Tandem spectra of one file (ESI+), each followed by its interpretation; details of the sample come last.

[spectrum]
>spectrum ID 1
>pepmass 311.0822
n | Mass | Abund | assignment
1 | 92.0491 | 23 | C6H6N+ (*c1ccc(N)cc1)
2 | 93.0538 | 2 | 
3 | 99.0554 | 1 | 
4 | 108.0443 | 40 | C6H6NO+
5 | 109.0478 | 2 | 
6 | 110.0600 | 3 | 
7 | 120.0559 | 2 | 
8 | 125.0586 | 3 | 
9 | 126.0655 | 1 | 
10 | 127.0506 | 4 | C5H7N2O2+ (loss of C7H8N2O2S)
11 | 140.0459 | 1 | 
12 | 141.0535 | 4 | 
13 | 154.0619 | 12 | C6H8N3O2+ (*Nc1cc(OC)nc(OC)n1)
14 | 155.0694 | 8 | 
15 | 156.0121 | 38 | C6H6NO2S+ (*S(=O)(=O)c1ccc(N)cc1)
16 | 156.0776 | 100 | C6H10N3O2+ (*Nc1cc(OC)nc(OC)n1)
17 | 157.0147 | 2 | 
18 | 157.0803 | 6 | 
19 | 158.0083 | 1 | 
20 | 173.0592 | 9 | 
21 | 218.0245 | 7 | 
22 | 230.0807 | 5 | 
23 | 245.1042 | 11 | C12H13N4O2+ (loss of H2O2S)
24 | 246.1080 | 1 | 
25 | 311.0821 | 17 | C12H15N4O4S+ (precursor)
Assignment: [M+H]+ of C12H14N4O4S, probably Sulfadimethoxine, COc1cc(NS(=O)(=O)c2ccc(N)cc2)nc(OC)n1. (p = 0.79). It comes off at 3.9 min.
Structure candidates for C12H14N4O4S [M+H]+, most likely first: Sulfadimethoxine, COc1cc(NS(=O)(=O)c2ccc(N)cc2)nc(OC)n1 (0.79); sulphamoprine, COc1cc(OC)nc(NS(=O)(=O)c2ccc(N)cc2)n1 (0.09); Sulfadoxine, COc1ncnc(NS(=O)(=O)c2ccc(N)cc2)c1OC (0.05); none of these (0.07)

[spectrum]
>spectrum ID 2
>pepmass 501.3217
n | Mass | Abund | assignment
1 | 123.0804 | 15 | C8H11O+
2 | 133.1021 | 5 | C10H13+
3 | 135.0828 | 5 | 
4 | 137.0961 | 4 | 
5 | 145.1032 | 5 | 
6 | 159.1170 | 5 | C12H15+
7 | 173.1348 | 5 | 
8 | 185.1333 | 5 | C14H17+
9 | 187.1494 | 11 | 
10 | 189.1303 | 5 | 
11 | 191.1446 | 4 | 
12 | 197.1269 | 3 | 
13 | 199.1483 | 4 | 
14 | 201.1639 | 3 | 
15 | 203.1443 | 6 | 
16 | 211.1495 | 4 | 
17 | 217.1592 | 4 | 
18 | 231.1366 | 4 | 
19 | 393.2790 | 3 | 
20 | 419.2986 | 8 | 
21 | 435.2913 | 3 | 
22 | 437.3045 | 6 | C29H41O3+ (loss of CH2O2 + H2O)
23 | 439.2823 | 5 | 
24 | 457.2951 | 100 | C28H41O5+ (loss of C2H4O)
25 | 458.2998 | 33 | 
26 | 459.2998 | 5 | 
27 | 465.3023 | 5 | C30H41O4+ (loss of 2 H2O)
28 | 483.3088 | 4 | C30H43O5+ (loss of H2O)
Assignment: Likely formula C30H44O6 ([M+H]+, ion C30H45O6+). This scan alone may not settle the call. (p = 0.71). It comes off at 4.3 min.

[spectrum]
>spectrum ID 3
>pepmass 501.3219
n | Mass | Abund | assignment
1 | 107.0866 | 10 | 
2 | 123.0804 | 12 | C8H11O+
3 | 145.1002 | 12 | 
4 | 147.1171 | 9 | C11H15+
5 | 159.1178 | 13 | C12H15+
6 | 171.1191 | 9 | 
7 | 173.1337 | 18 | 
8 | 185.1337 | 11 | 
9 | 187.1490 | 39 | C14H19+
10 | 189.1291 | 9 | 
11 | 199.1500 | 17 | 
12 | 201.1653 | 10 | 
13 | 203.1445 | 11 | 
14 | 213.1664 | 9 | 
15 | 217.1607 | 9 | 
16 | 231.1406 | 15 | 
17 | 413.2297 | 10 | 
18 | 419.2953 | 23 | C29H39O2+ (loss of CH6O4)
19 | 420.3002 | 9 | 
20 | 435.2920 | 12 | 
21 | 437.3066 | 30 | C29H41O3+ (loss of CH2O2 + H2O)
22 | 438.3112 | 13 | 
23 | 439.2886 | 9 | 
24 | 457.2959 | 100 | C28H41O5+ (loss of C2H4O)
25 | 458.3002 | 33 | 
26 | 465.3014 | 15 | C30H41O4+ (loss of 2 H2O)
27 | 483.3096 | 23 | C30H43O5+ (loss of H2O)
28 | 484.3155 | 13 | 
Assignment: Likely formula C30H44O6 ([M+H]+, ion C30H45O6+). (p = 0.77). It comes off at 4.2 min.

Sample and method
Organism or sample type: Malus domestica
MS platform: maXis
Run details: material: apple cider; extract: ethanol-water (9:1); strain: Granny; method: maXis Impact HD, C18, positive
